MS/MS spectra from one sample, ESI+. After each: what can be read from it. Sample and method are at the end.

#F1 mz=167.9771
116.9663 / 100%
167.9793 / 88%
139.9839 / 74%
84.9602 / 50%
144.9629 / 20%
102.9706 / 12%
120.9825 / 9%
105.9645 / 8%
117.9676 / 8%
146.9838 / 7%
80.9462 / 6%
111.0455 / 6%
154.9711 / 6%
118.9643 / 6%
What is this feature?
Likely inorganic or metal-containing ion. Estimated probability 0.80. Retention 14 s.

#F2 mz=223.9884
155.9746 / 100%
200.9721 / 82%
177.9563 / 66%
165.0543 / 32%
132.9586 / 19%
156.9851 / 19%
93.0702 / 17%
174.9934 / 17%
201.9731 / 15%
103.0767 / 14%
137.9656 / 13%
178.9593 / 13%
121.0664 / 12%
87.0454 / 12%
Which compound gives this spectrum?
Likely inorganic or metal-containing ion. Estimated probability 0.80. Retention 14 s.

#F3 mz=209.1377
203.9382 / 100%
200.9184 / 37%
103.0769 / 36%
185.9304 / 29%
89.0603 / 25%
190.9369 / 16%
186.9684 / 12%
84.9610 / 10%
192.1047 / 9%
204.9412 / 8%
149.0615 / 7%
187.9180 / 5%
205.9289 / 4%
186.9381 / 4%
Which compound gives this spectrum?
Ion formula C9H21O5+; adduct and structure open. Much of the strong signal is not assigned to this ion. Retention 15 s.

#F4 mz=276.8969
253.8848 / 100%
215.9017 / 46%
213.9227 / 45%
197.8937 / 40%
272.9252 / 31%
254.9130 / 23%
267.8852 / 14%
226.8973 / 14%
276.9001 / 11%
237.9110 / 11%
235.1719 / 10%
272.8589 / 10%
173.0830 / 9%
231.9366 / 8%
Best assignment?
Likely inorganic or metal-containing ion. Estimated probability 0.80. Retention 15 s.

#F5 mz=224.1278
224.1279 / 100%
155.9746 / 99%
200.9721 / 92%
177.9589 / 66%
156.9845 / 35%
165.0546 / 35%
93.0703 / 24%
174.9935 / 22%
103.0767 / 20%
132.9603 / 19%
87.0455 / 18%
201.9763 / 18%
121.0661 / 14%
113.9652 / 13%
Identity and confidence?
Ion formula probably C12H18NO3+. This scan alone may not settle the call. Much of the strong signal is not assigned to this ion. Retention 15 s.

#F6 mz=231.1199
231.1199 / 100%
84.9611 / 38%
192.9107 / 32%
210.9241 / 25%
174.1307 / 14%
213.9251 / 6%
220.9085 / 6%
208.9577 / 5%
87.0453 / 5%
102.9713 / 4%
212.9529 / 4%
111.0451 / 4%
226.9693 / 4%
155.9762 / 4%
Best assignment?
Ion formula probably C9H20NaO5+. This scan alone may not settle the call. Much of the strong signal is not assigned to this ion. Retention 16 s.

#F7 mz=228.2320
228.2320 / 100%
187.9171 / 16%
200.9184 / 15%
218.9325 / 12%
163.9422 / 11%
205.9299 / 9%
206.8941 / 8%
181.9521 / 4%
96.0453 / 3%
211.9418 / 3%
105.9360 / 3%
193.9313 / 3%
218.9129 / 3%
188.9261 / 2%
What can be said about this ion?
Ion formula probably C14H30NO+. This scan alone may not settle the call. Retention 16 s.

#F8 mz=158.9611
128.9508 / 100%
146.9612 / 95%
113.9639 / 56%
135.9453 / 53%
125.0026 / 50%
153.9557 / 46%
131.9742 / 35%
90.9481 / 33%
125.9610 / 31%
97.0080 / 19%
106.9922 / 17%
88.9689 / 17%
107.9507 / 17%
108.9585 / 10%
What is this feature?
Likely inorganic or metal-containing ion. Estimated probability 0.80. Retention 17 s.

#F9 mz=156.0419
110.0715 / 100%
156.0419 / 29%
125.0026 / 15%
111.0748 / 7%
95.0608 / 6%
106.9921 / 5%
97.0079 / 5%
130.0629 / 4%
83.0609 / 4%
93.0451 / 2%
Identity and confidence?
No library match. Formula: undetermined. Retention 17 s.

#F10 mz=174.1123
174.1123 / 100% [precursor]
114.0915 / 21% [C6H12NO+ (loss of C2H4O2)]
100.0760 / 20% [C5H10NO+ (loss of C3H6O2)]
116.0707 / 15% [C5H10NO2+ (loss of C3H6O)]
115.0996 / 8%
130.0973 / 6%
158.0922 / 6%
146.0810 / 2% [C6H12NO3+ (loss of C2H4)]
112.0871 / 2%
132.0209 / 2%
159.0763 / 1%
157.1082 / 1%
113.0711 / 1%
101.0792 / 1%
Which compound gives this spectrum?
Ion C8H16NO3+, likely [M+H]+ of C8H15NO3; structure open. Estimated probability 0.73. Retention 18 s.
Possible structures for C8H15NO3 [M+H]+ (probability): 13% CC(=O)CC(C)NC(C)C(=O)O; 87% something else

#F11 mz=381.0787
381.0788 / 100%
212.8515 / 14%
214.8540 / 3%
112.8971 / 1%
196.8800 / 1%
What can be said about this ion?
Likely inorganic or metal-containing ion. Estimated probability 0.80. Retention 18 s.

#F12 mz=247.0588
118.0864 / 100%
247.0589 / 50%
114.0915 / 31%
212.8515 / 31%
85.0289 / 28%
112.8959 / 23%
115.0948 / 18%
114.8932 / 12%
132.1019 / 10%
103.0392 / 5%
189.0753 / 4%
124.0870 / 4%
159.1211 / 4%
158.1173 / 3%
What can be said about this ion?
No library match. Formula: undetermined. Small ions: 118.0864 C5H12NO2+, 85.0289 C4H5O2+. Retention 19 s.

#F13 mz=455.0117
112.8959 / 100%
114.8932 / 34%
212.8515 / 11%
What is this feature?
Likely inorganic or metal-containing ion. Estimated probability 0.80. Retention 20 s.

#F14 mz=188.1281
188.1280 / 100% [precursor]
100.0760 / 51% [C5H10NO+ (loss of C4H8O2)]
171.1489 / 16%
114.8932 / 10%
112.8959 / 9%
114.0915 / 8% [C6H12NO+ (loss of C3H6O2)]
117.1024 / 6%
101.0792 / 4%
84.0812 / 3% [C5H10N+ (loss of C4H8O3)]
160.0966 / 3% [C7H14NO3+ (loss of C2H4)]
145.0758 / 3%
184.0124 / 2%
130.0863 / 2% [C6H12NO2+ (loss of C3H6O)]
172.1527 / 2%
What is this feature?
Ion formula probably C9H18NO3+. Estimated probability 0.76. Retention 20 s.

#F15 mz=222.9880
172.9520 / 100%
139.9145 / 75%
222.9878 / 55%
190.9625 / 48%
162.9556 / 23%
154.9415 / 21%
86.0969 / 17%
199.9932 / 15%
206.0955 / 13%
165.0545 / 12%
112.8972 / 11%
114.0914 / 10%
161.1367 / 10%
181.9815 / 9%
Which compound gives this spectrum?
Likely inorganic or metal-containing ion. Estimated probability 0.80. Retention 20 s.

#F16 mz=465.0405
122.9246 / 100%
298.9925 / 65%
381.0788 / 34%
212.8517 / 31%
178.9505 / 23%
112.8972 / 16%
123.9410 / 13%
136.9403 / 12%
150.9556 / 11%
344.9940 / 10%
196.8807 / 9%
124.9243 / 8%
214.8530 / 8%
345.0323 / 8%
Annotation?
Likely inorganic or metal-containing ion. Estimated probability 0.80. Retention 21 s.

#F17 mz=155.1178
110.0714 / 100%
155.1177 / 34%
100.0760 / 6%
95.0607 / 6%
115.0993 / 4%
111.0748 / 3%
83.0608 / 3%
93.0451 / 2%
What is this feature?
Ion formula C8H15N2O+; adduct and structure open. This scan alone may not settle the call. Retention 21 s.

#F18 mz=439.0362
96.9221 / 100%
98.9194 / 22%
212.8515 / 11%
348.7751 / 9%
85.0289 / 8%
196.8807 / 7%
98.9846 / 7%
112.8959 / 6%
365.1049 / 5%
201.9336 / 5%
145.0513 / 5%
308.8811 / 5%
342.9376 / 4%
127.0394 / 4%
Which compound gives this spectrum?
Likely inorganic or metal-containing ion. This scan alone may not settle the call. Estimated probability 0.50. Retention 22 s.

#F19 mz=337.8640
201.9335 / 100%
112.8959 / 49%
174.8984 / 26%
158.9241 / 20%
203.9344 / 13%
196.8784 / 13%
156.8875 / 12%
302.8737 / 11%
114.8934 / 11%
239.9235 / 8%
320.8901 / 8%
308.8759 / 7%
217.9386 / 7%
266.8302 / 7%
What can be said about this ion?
Likely inorganic or metal-containing ion. Estimated probability 0.80. Retention 22 s.

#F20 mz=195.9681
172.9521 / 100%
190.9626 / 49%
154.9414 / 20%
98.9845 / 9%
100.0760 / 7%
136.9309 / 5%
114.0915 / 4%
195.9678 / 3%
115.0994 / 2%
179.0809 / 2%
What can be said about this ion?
Likely inorganic or metal-containing ion. Estimated probability 0.80. Retention 23 s.

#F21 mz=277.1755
277.1754 / 100% [precursor]
174.1123 / 60% [C8H16NO3+ (loss of C4H9NO2)]
100.0760 / 40% [C5H10NO+ (loss of C7H15NO4)]
130.0862 / 40% [C6H12NO2+ (loss of C6H13NO3)]
254.9509 / 12%
112.0758 / 11% [C6H10NO+ (loss of C6H15NO4)]
98.9845 / 7%
180.9040 / 6%
236.9406 / 6%
175.1156 / 6%
114.0915 / 5% [C6H12NO+ (loss of C6H13NO4)]
172.9519 / 4%
252.9178 / 4%
84.0813 / 4% [C5H10N+ (loss of C7H15NO5)]
What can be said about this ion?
Ion C12H25N2O5+, likely [M+H]+ of C12H24N2O5; structure open. Estimated probability 0.89. Retention 23 s.
Possible structures for C12H24N2O5 [M+H]+ (probability): 15% [O-][N+]1(CCOCC[N+]2([O-])CCOCC2)CCOCC1 (in silico); 4% 4-[2-(2-morpholin-4-yloxyethoxy)ethoxy]morpholine, C(CON1CCOCC1)OCCON1CCOCC1; 81% something else

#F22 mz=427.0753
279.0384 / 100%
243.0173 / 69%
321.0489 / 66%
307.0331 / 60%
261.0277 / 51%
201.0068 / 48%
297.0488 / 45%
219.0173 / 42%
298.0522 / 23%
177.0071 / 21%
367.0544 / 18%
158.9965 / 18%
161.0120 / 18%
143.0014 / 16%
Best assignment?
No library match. Formula: undetermined. Mass differences fit C2H4O2 to 367.0544. Retention 23 s.

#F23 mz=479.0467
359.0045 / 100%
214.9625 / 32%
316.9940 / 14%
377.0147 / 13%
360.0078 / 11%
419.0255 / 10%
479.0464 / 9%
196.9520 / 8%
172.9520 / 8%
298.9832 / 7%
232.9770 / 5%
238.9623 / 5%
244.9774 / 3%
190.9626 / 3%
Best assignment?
Likely inorganic or metal-containing ion. This scan alone may not settle the call. Estimated probability 0.76. Retention 23 s.

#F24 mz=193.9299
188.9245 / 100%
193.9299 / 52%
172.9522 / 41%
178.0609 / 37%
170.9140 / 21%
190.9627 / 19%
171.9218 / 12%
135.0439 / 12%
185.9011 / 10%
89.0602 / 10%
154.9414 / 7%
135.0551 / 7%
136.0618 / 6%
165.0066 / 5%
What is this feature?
Reads as iron adduct ion (FeC3H5NO3Cl+). Estimated probability 0.96. Retention 26 s.

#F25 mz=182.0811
136.0756 / 100% [C8H10NO+ tyrosine immonium]
165.0544 / 42% [C9H9O3+ (loss of NH3)]
123.0442 / 38% [C7H7O2+ (loss of C2H5NO)]
159.0130 / 38%
119.0493 / 22% [C8H7O+ (loss of CH5NO2)]
147.0439 / 19% [C9H7O2+ (loss of H2O + NH3)]
113.9638 / 16%
137.0791 / 11%
131.9741 / 9%
91.0546 / 8% [C7H7+ benzyl/tropylium]
130.9818 / 7%
166.0578 / 6%
116.9663 / 5%
144.9973 / 5%
What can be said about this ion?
[M+H]+ of C9H11NO3, probably Tyrosine, NC(Cc1ccc(O)cc1)C(=O)O. Likely class: Carboxylic acids and derivatives. Estimated probability 0.86. Retention 27 s.
Possible structures for C9H11NO3 [M+H]+ (probability): 86% Tyrosine, NC(Cc1ccc(O)cc1)C(=O)O; 14% something else

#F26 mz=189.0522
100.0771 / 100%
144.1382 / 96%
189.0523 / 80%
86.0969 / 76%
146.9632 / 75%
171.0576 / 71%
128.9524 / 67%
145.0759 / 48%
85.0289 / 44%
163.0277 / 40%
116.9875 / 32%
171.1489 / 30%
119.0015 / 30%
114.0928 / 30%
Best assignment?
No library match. Formula: undetermined. Small ions: 85.0289 C4H5O2+. Retention 28 s.

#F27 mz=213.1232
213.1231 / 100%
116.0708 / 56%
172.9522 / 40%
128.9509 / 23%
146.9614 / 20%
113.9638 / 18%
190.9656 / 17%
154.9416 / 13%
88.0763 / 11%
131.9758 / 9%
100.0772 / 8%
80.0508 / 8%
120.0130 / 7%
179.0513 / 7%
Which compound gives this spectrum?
Ion C10H17N2O3+, likely [M+H]+ of C10H16N2O3; structure open. Retention 28 s.

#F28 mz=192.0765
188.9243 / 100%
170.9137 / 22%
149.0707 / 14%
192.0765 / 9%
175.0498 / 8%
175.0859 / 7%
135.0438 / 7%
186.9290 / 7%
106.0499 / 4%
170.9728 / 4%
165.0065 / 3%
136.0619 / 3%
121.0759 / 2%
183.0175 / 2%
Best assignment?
Ion C9H10N3O2+, likely [M+H]+ of C9H9N3O2; structure open. Much of the strong signal is not assigned to this ion. Retention 28 s.

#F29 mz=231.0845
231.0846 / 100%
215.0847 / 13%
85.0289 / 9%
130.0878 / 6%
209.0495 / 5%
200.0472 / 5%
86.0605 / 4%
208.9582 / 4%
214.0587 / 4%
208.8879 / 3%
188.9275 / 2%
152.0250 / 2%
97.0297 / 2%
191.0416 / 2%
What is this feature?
Ion formula probably C9H12N4NaO2+. Another ion of the same compound would help confirm this. Retention 29 s.

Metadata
Source: Homo sapiens
Mass spectrometer: Q Exactive
Study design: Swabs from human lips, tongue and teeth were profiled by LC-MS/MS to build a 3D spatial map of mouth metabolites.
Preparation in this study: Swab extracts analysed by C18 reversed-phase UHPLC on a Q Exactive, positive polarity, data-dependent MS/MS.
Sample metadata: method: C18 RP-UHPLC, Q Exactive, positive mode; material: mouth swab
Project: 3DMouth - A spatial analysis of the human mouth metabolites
